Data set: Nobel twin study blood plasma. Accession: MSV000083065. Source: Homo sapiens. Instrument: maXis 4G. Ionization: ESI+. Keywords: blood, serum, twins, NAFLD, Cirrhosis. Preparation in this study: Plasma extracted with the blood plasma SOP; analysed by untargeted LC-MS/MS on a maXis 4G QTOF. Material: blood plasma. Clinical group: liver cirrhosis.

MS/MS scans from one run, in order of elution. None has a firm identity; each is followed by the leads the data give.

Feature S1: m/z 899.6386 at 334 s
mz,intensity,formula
124.0163,8,
135.0057,12,
149.1282,23,C6H17N2O2+
161.1323,10,C12H17+
201.1670,13,
212.1369,10,
231.1723,8,
292.1013,10,
303.1493,11,C20H19N2O+
321.2511,13,
339.2714,19,
366.8478,10,
397.2943,9,C23H41O5+
414.3018,100,C29H38N2+•
415.2978,21,
432.3069,36,
433.3113,29,C30H41O2+
450.3093,18,C25H42N2O5+•
451.3211,18,C30H43O3+
494.2795,12,
588.2046,10,
630.7617,9,
659.2538,8,
667.2272,9,
840.6011,10,
886.9554,10,
896.5226,10,
899.6444,11,C52H87N2O10+ precursor
Result: Best ion formula, uncertain: C52H87N2O10+. Confidence 0.78.

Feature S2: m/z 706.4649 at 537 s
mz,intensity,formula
87.0978,3,
124.9996,12,C2H6O4P+
183.0133,3,
184.0334,4,
184.0726,100,C5H15NO4P+
277.0483,3,
285.1003,3,
292.0430,3,
317.0703,2,
330.0089,2,
339.1867,3,
348.2910,4,
351.2282,3,
357.2435,3,
377.2641,5,
381.2166,3,
492.1494,3,
499.2191,2,
509.2989,3,
521.3435,2,
556.7947,3,
577.4031,3,
664.3914,2,
668.2806,3,
703.4645,3,
703.5674,7,
704.5890,8,
706.4663,22,C36H69NO10P+ precursor
Result: A weak lead: PS 30:1, C36H68NO10P, [M+H]+. Confidence 0.56.

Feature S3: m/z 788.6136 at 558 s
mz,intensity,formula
86.0970,3,
98.9845,2,
125.0008,3,
146.9817,3,
184.0733,100,C5H15NO4P+
185.0782,10,
531.2561,4,
784.5803,4,
785.5828,4,
785.6517,10,
786.6016,10,
788.6136,7,C44H87NO8P+ precursor
Result: C44H87NO8P+; most likely C44H86NO8P as [M+H]+. No structure assigned. This scan alone may not settle the call. Confidence 0.81.
